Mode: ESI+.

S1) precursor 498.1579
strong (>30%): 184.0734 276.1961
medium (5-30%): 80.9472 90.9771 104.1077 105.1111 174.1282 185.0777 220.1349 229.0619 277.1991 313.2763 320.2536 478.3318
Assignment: Low-mass fragments fit 174.1282 C12H16N+, 104.1077 C5H14NO+. Commonly read as 104.1077 (choline), though other structures fit. Formula: undetermined. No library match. Retention time: 39.9 min.

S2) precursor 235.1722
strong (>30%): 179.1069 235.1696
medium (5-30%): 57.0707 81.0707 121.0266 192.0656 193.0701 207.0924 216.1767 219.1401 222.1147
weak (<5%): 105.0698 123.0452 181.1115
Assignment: Ion C15H23O2+, likely [M+H]+ of C15H22O2; structure open. Retention time: 39.9 min.
Peaks:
m/z 57.0707 C4H9+
m/z 81.0707 C6H9+
m/z 105.0698 C8H9+
m/z 123.0452 C7H7O2+
m/z 179.1069 C11H15O2+ (C4H8 lost)
m/z 235.1696 C15H23O2+ precursor

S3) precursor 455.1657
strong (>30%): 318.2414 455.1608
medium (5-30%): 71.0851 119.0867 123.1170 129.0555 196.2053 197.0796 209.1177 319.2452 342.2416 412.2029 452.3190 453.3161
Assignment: Low-mass fragments fit 123.1170 C9H15+, 71.0851 C5H11+. Formula: undetermined. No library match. Retention time: 39.9 min.

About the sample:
Instrument: maXis
Preparation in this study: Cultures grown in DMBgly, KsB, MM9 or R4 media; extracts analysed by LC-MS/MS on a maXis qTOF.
Sample: medium: MM9; run type: medium control
Dataset: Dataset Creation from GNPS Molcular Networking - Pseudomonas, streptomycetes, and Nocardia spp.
